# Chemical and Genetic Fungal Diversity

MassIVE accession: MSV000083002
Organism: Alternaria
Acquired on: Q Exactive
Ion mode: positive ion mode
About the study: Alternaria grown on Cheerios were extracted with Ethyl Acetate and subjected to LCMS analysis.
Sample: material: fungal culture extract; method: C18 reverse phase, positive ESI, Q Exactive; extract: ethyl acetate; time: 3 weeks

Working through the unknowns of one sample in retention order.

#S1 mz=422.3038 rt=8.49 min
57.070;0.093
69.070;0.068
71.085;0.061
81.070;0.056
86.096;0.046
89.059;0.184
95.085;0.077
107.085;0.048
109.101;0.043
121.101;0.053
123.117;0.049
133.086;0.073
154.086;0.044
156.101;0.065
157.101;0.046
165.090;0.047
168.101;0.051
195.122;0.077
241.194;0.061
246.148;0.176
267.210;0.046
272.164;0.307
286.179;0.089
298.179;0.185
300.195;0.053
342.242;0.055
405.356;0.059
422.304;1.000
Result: Ion formula probably C28H40NO2+. A better scan would help confirm this. Confidence 0.76.

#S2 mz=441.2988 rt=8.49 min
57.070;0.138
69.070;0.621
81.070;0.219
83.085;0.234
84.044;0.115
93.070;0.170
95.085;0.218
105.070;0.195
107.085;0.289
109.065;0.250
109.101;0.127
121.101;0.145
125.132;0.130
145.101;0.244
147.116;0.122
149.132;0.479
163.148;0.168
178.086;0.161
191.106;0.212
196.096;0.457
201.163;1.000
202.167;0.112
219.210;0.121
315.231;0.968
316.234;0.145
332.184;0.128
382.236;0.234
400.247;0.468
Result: Ion C28H41O4+, likely [M+H]+ of C28H40O4; structure open. Confidence 0.83.
Possible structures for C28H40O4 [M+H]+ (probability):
  Jiangxienone, CC(C)C(C)C=CC(C)C1CCC2C(=CC(=O)OC3(C)CCC=CC3=O)C(=O)CCC21C 0.16
  something else 0.84

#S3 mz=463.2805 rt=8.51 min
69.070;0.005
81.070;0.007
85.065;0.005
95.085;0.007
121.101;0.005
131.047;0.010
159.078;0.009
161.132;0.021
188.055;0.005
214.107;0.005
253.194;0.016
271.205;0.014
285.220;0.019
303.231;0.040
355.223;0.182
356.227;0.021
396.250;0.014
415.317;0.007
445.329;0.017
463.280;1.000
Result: Ion C28H40NaO4+, likely [M+Na]+ of C28H40O4; structure open. Confidence 0.81.
Possible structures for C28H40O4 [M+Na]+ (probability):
  Jiangxienone, CC(C)C(C)C=CC(C)C1CCC2C(=CC(=O)OC3(C)CCC=CC3=O)C(=O)CCC21C 0.43
  something else 0.57

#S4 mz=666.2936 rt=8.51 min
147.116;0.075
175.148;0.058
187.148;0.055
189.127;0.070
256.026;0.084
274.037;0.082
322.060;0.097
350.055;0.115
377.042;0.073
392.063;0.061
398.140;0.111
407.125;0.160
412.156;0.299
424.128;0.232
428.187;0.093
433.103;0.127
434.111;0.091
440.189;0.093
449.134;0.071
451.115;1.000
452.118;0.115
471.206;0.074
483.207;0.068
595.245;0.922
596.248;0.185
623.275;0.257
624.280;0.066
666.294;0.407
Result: Low-mass fragments fit 147.116 C11H15+. No formula scored well. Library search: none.

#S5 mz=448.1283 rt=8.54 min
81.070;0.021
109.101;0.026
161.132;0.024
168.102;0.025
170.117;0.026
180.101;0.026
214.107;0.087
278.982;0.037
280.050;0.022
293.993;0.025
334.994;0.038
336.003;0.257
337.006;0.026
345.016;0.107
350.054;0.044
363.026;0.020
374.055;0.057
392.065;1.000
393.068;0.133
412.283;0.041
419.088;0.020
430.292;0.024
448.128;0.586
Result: Likely metal adduct ion. Confidence 0.50.

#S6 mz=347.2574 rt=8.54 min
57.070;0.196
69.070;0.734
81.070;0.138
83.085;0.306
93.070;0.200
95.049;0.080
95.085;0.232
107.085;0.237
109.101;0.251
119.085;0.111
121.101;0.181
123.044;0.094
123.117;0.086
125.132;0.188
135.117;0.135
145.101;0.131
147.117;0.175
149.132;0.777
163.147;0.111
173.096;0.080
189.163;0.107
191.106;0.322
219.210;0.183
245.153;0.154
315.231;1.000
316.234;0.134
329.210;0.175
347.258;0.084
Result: Mass differences fit CH4O to 315.231. Ion C22H35O3+, likely [M+H]+ of C22H34O3; structure open. Confidence 0.82.
Possible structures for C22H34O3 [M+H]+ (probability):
  Volemolide, COC12CCC3(C)C(CCC3C(C)C=CC(C)C(C)C)C1=CC(=O)O2 0.43
  COC(=O)C1=CC(=O)CCC2(C)C1CCC2C(C)C=CC(C)C(C)C 0.06
  Demethylincisterol A5, CC(=CC(C)C1CCC2C3=CC(=O)OC3(O)CCC21C)C(C)C(C)C 0.04
  something else 0.47

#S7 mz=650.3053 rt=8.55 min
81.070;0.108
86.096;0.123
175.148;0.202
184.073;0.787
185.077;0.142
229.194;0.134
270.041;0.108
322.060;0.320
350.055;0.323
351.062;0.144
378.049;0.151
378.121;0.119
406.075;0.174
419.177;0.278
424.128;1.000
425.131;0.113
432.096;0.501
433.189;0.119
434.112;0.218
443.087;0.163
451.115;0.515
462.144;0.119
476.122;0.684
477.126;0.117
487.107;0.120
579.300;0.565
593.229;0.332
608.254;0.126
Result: Low-mass fragments fit 86.096 C5H12N+, 81.070 C6H9+. No formula scored well. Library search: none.

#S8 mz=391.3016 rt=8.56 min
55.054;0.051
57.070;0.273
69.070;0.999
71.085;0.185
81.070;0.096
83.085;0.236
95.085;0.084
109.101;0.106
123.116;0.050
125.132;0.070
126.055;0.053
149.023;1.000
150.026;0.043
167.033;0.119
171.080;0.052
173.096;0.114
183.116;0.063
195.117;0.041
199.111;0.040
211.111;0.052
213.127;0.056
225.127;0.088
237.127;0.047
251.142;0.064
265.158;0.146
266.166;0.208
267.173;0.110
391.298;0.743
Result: Low-mass fragments fit 109.101 C8H13+, 83.085 C6H11+, 71.085 C5H11+, 69.070 C5H9+, 57.070 C4H9+. No formula scored well. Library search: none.

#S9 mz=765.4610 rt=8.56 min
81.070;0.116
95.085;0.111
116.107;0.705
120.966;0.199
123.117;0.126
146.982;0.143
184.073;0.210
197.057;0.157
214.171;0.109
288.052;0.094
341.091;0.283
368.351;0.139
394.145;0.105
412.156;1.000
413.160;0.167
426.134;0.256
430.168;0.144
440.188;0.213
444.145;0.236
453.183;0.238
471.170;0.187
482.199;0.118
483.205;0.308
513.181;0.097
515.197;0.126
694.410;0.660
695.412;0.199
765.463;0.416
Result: Low-mass fragments fit 123.117 C9H15+, 116.107 C6H14NO+, 95.085 C7H11+, 81.070 C6H9+. No formula scored well. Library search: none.

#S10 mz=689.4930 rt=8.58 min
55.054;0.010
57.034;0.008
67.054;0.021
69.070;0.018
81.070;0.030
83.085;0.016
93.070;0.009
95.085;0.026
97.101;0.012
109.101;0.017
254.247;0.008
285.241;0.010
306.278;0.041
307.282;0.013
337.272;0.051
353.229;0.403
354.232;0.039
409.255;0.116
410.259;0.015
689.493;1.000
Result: Ion formula probably C39H70NaO8+. This ion alone may not settle the call. Confidence 0.64.

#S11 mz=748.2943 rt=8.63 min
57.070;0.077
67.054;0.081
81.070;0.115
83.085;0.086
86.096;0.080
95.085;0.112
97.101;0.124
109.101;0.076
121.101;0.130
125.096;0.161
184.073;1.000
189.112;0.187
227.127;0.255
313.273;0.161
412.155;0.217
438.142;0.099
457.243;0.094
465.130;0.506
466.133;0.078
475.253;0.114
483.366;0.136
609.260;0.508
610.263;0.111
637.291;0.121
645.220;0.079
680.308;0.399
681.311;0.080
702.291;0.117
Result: Mass differences fit CH2O2 to 702.291. Low-mass fragments fit 125.096 C8H13O+, 121.101 C9H13+, 97.101 C7H13+, 95.085 C7H11+, 81.070 C6H9+. No formula scored well. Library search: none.

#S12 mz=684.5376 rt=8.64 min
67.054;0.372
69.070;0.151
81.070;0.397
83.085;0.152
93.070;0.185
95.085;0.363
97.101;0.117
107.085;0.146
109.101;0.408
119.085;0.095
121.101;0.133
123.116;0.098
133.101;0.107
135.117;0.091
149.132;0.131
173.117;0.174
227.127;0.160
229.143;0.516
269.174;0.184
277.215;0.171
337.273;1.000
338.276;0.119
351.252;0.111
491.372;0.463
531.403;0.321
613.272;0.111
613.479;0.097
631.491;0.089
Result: Ion formula probably C39H74NO8+. A better scan would help confirm this. Confidence 0.72.

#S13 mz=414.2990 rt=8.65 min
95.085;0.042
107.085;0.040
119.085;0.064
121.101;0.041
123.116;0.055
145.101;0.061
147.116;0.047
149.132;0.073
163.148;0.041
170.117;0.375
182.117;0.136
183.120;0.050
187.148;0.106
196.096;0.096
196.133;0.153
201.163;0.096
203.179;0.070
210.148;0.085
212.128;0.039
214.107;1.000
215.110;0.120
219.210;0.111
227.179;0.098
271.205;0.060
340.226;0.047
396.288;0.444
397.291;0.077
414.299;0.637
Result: Mass differences fit H2O to 396.288. Ion C26H40NO3+, likely [M+H]+ of C26H39NO3; structure open. Confidence 0.99.
Possible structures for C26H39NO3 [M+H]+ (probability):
  CC=C(C)C1C=CC2CC(C)CC(C)C2C1C(O)=C1C(=O)C(C(C)CC)N(C)C1=O 0.28
  Trichobotrysin E, CC=C(C)C1C(C)=CC2CCCC(C)C2C1C(O)=C1C(=O)C(C(C)CC)N(C)C1=O 0.17
  something else 0.55

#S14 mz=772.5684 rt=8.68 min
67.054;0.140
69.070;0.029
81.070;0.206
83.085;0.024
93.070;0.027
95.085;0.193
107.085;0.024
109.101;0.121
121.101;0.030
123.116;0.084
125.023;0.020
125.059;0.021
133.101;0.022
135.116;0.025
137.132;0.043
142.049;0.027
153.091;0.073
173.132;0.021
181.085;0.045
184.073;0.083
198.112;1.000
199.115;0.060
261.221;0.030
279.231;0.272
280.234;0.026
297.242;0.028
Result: Low-mass fragments fit 123.116 C9H15+, 109.101 C8H13+, 95.085 C7H11+, 81.070 C6H9+, 67.054 C5H7+. No formula scored well. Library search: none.

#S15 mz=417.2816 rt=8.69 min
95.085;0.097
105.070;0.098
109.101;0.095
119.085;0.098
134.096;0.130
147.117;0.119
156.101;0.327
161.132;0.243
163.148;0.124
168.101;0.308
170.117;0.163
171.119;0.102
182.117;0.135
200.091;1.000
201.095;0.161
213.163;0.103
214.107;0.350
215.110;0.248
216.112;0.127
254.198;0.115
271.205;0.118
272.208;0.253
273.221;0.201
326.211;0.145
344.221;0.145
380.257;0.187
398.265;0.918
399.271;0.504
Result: Mass differences fit H2O to 399.271. Ion C25H38NO4+, likely [M+H]+ of C25H37NO4; structure open. The selected precursor is its M+1 isotope peak. Confidence 0.91.
